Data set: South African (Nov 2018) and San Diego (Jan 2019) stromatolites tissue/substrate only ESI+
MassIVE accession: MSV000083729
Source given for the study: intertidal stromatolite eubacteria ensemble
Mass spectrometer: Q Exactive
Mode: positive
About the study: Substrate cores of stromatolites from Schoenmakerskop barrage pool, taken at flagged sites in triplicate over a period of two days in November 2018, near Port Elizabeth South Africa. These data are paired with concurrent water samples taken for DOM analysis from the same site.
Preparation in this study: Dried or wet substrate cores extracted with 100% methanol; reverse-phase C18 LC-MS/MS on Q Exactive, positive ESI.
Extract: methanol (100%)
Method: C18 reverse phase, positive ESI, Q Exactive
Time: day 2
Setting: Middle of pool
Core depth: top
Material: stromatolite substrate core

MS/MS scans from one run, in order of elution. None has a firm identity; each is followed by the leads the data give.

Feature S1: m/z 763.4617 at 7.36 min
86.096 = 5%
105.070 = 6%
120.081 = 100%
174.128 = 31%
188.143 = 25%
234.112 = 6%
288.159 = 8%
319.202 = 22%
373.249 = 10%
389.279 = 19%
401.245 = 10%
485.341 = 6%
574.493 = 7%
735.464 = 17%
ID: Ion C43H63N4O8+, likely [M+H]+ of C43H62N4O8; structure open. Class: Peptidomimetics.
Peak formulas, by exact mass: 86.096 C5H12N+; 105.070 C8H9+; 120.081 C8H10N+; 174.128 C12H16N+; 188.143 C13H18N+; 234.112 C13H16NO3+; 288.159 C17H22NO3+; 319.202 C18H27N2O3+; 373.249 C22H33N2O3+; 389.279 C23H37N2O3+; 401.245 C23H33N2O4+; 485.341 C34H45O2+

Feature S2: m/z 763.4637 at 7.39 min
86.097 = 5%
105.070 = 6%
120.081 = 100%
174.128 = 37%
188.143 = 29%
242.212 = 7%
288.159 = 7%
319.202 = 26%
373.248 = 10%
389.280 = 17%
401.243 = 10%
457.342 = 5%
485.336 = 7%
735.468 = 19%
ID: Ion C43H63N4O8+, likely [M+H]+ of C43H62N4O8; structure open. Class: Peptidomimetics.
Peak formulas, by exact mass: 86.097 C5H12N+; 105.070 C8H9+; 120.081 C8H10N+; 174.128 C12H16N+; 188.143 C13H18N+; 242.212 C14H28NO2+; 288.159 C17H22NO3+; 319.202 C18H27N2O3+; 373.248 C22H33N2O3+; 389.280 C23H37N2O3+; 401.243 C23H33N2O4+; 457.342 C28H45N2O3+; 485.336 C29H45N2O4+; 735.468 C42H63N4O7+

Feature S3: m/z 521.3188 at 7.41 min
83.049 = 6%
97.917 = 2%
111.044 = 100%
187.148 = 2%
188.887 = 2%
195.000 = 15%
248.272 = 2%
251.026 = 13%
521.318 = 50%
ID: Small ions: 111.044 C6H7O2+, 83.049 C5H7O+. Candidate ion formulas, none certain: C33H46O3P+ 0.09. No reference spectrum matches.

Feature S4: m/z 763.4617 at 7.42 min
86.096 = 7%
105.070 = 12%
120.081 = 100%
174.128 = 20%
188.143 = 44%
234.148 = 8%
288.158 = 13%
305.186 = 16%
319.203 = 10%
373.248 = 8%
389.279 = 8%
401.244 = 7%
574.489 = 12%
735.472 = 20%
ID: Ion C43H63N4O8+, likely [M+H]+ of C43H62N4O8; structure open.
Peak formulas, by exact mass: 86.096 C5H12N+; 105.070 C8H9+; 120.081 C8H10N+; 174.128 C12H16N+; 188.143 C13H18N+; 234.148 C14H20NO2+; 288.158 C17H22NO3+; 305.186 C17H25N2O3+; 319.203 C18H27N2O3+; 373.248 C22H33N2O3+; 389.279 C23H37N2O3+; 401.244 C23H33N2O4+; 735.472 C42H63N4O7+

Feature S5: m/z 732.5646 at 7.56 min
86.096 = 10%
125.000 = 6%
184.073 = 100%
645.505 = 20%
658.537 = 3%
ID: Small ions: 86.096 C5H12N+. Candidate ion formulas, none certain: C39H79N3O7P+ 0.09. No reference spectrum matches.

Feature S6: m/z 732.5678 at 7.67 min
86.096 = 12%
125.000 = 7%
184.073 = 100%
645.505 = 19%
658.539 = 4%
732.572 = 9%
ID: Small ions: 86.096 C5H12N+. Candidate ion formulas, none certain: C44H79NO5P+ 0.29. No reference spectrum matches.

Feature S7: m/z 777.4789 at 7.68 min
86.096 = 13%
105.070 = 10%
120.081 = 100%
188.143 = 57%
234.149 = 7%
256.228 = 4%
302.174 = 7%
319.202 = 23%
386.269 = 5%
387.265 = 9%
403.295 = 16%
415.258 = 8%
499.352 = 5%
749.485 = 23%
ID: Ion C44H65N4O8+, likely [M+H]+ of C44H64N4O8; structure open. Class: Peptidomimetics.
Peak formulas, by exact mass: 86.096 C5H12N+; 105.070 C8H9+; 120.081 C8H10N+; 188.143 C13H18N+; 234.149 C14H20NO2+; 256.228 C15H30NO2+; 302.174 C18H24NO3+; 319.202 C18H27N2O3+; 386.269 C24H36NO3+; 387.265 C23H35N2O3+; 403.295 C24H39N2O3+; 415.258 C24H35N2O4+; 499.352 C30H47N2O4+; 749.485 C43H65N4O7+

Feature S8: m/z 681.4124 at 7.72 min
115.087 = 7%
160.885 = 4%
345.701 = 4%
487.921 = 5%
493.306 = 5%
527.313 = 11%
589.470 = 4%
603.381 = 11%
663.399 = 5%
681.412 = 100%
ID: Best ion formula, uncertain: C42H58NaO6+.
Peak formulas, by exact mass: 493.306 C33H42NaO2+; 663.399 C42H56NaO5+; 681.412 C42H58NaO6+ (precursor)

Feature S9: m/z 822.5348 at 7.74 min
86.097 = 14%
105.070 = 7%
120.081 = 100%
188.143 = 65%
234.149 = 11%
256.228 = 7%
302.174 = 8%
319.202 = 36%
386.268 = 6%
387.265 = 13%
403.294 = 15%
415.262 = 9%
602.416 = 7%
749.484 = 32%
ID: Small ions: 120.081 C8H10N+, 105.070 C8H9+, 86.097 C5H12N+. Often a marker: 120.081 (phenylalanine immonium); isomers are possible. Formula: undetermined. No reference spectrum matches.

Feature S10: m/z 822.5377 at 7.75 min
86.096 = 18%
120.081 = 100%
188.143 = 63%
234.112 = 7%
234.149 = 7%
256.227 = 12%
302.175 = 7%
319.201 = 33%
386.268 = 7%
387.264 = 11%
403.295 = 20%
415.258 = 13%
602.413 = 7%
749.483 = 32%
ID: Small ions: 120.081 C8H10N+, 86.096 C5H12N+. Often a marker: 120.081 (phenylalanine immonium), 86.096 (leucine or isoleucine immonium); isomers are possible. Formula: undetermined. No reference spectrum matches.

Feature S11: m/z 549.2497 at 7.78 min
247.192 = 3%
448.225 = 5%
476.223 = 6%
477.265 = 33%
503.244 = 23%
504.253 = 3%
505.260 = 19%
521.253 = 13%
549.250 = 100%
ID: Best ion formula, uncertain: C33H33N4O4+.
Possible structures for C33H32N4O4 [M+H]+ (probability): C=Cc1c(C)c2cc3nc4c5c6[nH]c(cc7nc(cc1[nH]2)C(C)=C7CC)c(C)c6C(=O)OC5(O)C(=O)CCC4C3C (9%); C=CC1=C(C)c2cc3[nH]c(c4c5[nH]c(cc6nc(cc1n2)C(C)=C6CC)c(C)c5C(=O)OC4=O)C(CCC=O)C3C (in silico) (5%); something else (86%)
Peak formulas, by exact mass: 247.192 C14H23N4+; 476.223 C32H30NO3+; 477.265 C31H33N4O+; 503.244 C32H31N4O2+; 505.260 C32H33N4O2+; 521.253 C32H33N4O3+; 549.250 C33H33N4O4+ (precursor)

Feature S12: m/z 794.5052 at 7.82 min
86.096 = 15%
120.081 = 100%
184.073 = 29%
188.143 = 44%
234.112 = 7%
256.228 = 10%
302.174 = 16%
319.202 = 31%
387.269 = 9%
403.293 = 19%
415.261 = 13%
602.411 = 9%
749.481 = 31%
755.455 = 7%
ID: Ion C44H68N5O8+, likely [M+NH4]+ of C44H64N4O8; structure open.
Peak formulas, by exact mass: 86.096 C5H12N+; 120.081 C8H10N+; 184.073 C9H12O4+•; 188.143 C13H18N+; 234.112 C13H16NO3+; 302.174 C18H24NO3+; 319.202 C18H27N2O3+; 387.269 C28H35O+

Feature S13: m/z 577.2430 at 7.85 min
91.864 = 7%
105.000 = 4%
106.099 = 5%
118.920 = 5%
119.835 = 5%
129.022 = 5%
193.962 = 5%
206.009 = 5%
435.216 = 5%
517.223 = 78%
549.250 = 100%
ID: Best ion formula, uncertain: C34H33N4O5+.
Possible structures for C34H32N4O5 [M+H]+ (probability): C=Cc1c(C)c2cc3nc(c4c5[nH]c(cc6nc(cc1[nH]2)C(C)=C6CC)c(C)c5C(=O)OC4=O)C(CCC(=O)OC)=C3C (7%); C=CC1=C(C)c2cc3nc(c4c5[nH]c(cc6[nH]c(cc1n2)c(C)c6CC)c(C)c5C(=O)OC(=O)C4)C(=CCC(=O)O)C3C (6%); C=Cc1c(C)c2cc3nc(c4c5nc(cc6[nH]c(cc1[nH]2)c(C)c6CC)C(C)=C5C(=O)OC(=O)C4)C1(C3)CC1CC(=O)O (4%); something else (83%)
Peak formulas, by exact mass: 517.223 C32H29N4O3+; 549.250 C33H33N4O4+

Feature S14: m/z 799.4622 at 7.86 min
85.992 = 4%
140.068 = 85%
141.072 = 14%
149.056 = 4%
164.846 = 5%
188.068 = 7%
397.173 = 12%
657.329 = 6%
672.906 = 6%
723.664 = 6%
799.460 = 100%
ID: Ion C44H64N4NaO8+, likely [M+Na]+ of C44H64N4O8; structure open. Another ion of the same compound would help confirm this.
Peak formulas, by exact mass: 140.068 C5H11NNaO2+; 149.056 C4H9N2O4+; 188.068 C9H11NNaO2+; 799.460 C44H64N4NaO8+ (precursor)

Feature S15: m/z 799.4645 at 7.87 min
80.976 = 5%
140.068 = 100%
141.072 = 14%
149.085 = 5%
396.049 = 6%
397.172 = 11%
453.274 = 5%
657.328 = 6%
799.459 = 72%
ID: Best ion formula, uncertain: C44H64N4NaO8+. Another ion of the same compound would help confirm this.
Peak formulas, by exact mass: 140.068 C5H11NNaO2+; 657.328 C35H46N4NaO7+; 799.459 C44H64N4NaO8+ (precursor)

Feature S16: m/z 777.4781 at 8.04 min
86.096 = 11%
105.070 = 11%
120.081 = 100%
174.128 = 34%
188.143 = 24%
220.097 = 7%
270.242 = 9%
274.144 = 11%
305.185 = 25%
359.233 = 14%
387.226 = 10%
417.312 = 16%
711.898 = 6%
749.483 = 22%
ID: Best ion formula, uncertain: C44H65N4O8+.
Peak formulas, by exact mass: 86.096 C5H12N+; 105.070 C8H9+; 120.081 C8H10N+; 174.128 C12H16N+; 188.143 C13H18N+; 220.097 C12H14NO3+; 270.242 C16H32NO2+; 274.144 C16H20NO3+; 305.185 C17H25N2O3+; 359.233 C21H31N2O3+; 387.226 C22H31N2O4+; 417.312 C25H41N2O3+; 749.483 C43H65N4O7+

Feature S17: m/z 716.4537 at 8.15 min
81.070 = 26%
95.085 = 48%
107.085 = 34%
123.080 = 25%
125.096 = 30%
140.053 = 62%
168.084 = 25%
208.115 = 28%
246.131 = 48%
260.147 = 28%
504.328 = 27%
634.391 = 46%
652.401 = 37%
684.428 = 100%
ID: Neutral losses: CH4O to 684.428. Small ions: 125.096 C8H13O+, 123.080 C8H11O+, 107.085 C8H11+, 95.085 C7H11+, 81.070 C6H9+. Formula: undetermined. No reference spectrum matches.

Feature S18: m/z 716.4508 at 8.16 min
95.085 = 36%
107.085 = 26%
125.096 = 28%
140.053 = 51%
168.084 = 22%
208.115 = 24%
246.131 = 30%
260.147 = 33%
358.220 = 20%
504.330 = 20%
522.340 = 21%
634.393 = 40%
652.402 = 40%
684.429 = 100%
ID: Small ions: 107.085 C8H11+, 95.085 C7H11+. Formula: undetermined. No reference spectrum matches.

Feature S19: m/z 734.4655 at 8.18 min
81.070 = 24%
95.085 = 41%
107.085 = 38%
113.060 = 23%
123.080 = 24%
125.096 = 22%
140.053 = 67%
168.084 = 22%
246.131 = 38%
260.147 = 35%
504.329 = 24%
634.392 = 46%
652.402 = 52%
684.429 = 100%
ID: Small ions: 125.096 C8H13O+, 123.080 C8H11O+, 113.060 C6H9O2+, 107.085 C8H11+, 95.085 C7H11+, 81.070 C6H9+. Candidate ion formulas, none certain: C41H68NO8S+ 0.21. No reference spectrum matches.

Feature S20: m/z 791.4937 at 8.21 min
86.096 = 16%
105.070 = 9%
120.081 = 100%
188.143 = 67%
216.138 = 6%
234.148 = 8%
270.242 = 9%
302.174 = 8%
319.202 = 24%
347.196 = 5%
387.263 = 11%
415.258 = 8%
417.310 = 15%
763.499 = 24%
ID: Best ion formula, uncertain: C45H67N4O8+.
Peak formulas, by exact mass: 86.096 C5H12N+; 105.070 C8H9+; 120.081 C8H10N+; 188.143 C13H18N+; 216.138 C14H18NO+; 234.148 C14H20NO2+; 270.242 C16H32NO2+; 302.174 C18H24NO3+; 319.202 C18H27N2O3+; 347.196 C19H27N2O4+; 387.263 C23H35N2O3+; 415.258 C24H35N2O4+; 417.310 C25H41N2O3+; 763.499 C44H67N4O7+

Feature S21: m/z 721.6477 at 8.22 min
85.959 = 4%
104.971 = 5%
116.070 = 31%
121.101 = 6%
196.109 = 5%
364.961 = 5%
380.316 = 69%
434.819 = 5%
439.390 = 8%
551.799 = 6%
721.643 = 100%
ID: Small ions: 121.101 C9H13+, 116.070 C5H10NO2+. Formula: undetermined. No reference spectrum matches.

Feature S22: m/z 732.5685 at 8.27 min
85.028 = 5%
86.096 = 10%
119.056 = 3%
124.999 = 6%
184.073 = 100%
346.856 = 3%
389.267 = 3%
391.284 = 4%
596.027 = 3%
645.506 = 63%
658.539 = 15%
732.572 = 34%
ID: Tentatively the lipid SM 34:3;O3 (C39H75N2O7P, [M+NH4]+). This scan alone may not settle the call.
Peak formulas, by exact mass: 85.028 C4H5O2+; 86.096 C5H12N+; 124.999 C2H6O4P+; 184.073 C5H15NO4P+; 732.572 C39H79N3O7P+ (precursor)

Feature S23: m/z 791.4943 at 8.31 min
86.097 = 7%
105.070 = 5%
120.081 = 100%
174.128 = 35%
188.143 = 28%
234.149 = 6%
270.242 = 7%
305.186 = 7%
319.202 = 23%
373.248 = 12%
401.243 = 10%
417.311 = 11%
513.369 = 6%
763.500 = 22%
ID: Best ion formula, uncertain: C45H67N4O8+.
Peak formulas, by exact mass: 86.097 C5H12N+; 105.070 C8H9+; 120.081 C8H10N+; 174.128 C12H16N+; 188.143 C13H18N+; 234.149 C14H20NO2+; 270.242 C16H32NO2+; 305.186 C17H25N2O3+; 319.202 C18H27N2O3+; 373.248 C22H33N2O3+; 401.243 C23H33N2O4+; 417.311 C25H41N2O3+; 513.369 C31H49N2O4+; 763.500 C44H67N4O7+

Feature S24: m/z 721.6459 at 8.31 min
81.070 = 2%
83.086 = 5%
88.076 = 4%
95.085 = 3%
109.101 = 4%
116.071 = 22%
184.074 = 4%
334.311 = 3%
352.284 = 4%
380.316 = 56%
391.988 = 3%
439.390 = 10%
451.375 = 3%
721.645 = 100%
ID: Small ions: 116.071 C5H10NO2+, 109.101 C8H13+, 95.085 C7H11+, 88.076 C4H10NO+, 83.086 C6H11+. Formula: undetermined. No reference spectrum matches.

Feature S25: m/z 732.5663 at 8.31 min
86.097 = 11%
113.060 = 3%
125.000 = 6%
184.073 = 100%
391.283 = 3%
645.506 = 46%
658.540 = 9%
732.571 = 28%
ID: Tentatively the lipid SM 34:3;O3 (C39H75N2O7P, [M+NH4]+). This scan alone may not settle the call.
Peak formulas, by exact mass: 86.097 C5H12N+; 125.000 C2H6O4P+; 184.073 C5H15NO4P+; 732.571 C39H79N3O7P+ (precursor)

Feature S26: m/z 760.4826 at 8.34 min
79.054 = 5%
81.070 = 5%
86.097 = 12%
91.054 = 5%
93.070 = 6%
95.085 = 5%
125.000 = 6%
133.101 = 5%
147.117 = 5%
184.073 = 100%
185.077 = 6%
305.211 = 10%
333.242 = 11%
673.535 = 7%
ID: Small ions: 147.117 C11H15+, 133.101 C10H13+, 95.085 C7H11+, 93.070 C7H9+, 86.097 C5H12N+, 81.070 C6H9+, 79.054 C6H7+. Formula: undetermined. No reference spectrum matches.

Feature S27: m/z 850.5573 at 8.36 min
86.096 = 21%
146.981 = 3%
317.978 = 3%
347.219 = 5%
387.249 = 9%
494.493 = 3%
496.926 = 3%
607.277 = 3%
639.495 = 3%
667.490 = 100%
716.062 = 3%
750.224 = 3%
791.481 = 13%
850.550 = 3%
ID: Best ion formula, uncertain: C45H82NNaO10P+.
Peak formulas, by exact mass: 86.096 C5H12N+; 347.219 C19H32NaO4+; 387.249 C22H36NaO4+; 791.481 C42H73NaO10P+; 850.550 C45H82NNaO10P+ (precursor)

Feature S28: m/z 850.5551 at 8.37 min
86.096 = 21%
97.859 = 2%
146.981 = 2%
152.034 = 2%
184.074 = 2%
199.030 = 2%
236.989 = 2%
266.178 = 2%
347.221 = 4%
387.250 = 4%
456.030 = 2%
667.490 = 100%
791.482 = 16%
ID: Best ion formula, uncertain: C45H82NNaO10P+.
Peak formulas, by exact mass: 86.096 C5H12N+; 791.482 C42H73NaO10P+

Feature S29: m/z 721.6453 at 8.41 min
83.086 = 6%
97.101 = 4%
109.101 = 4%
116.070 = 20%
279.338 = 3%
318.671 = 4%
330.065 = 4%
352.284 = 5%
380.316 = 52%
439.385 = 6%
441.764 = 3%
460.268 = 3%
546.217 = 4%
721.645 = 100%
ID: Candidate ion formulas, none certain: C44H85N2O5+ 0.71. If C44H85N2O5+: main product ions: 380.316 C23H42NO3+, 352.284 C21H38NO3+, 116.070 C5H10NO2+, 109.101 C8H13+, 97.101 C7H13+, 83.086 C6H11+. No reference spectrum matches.
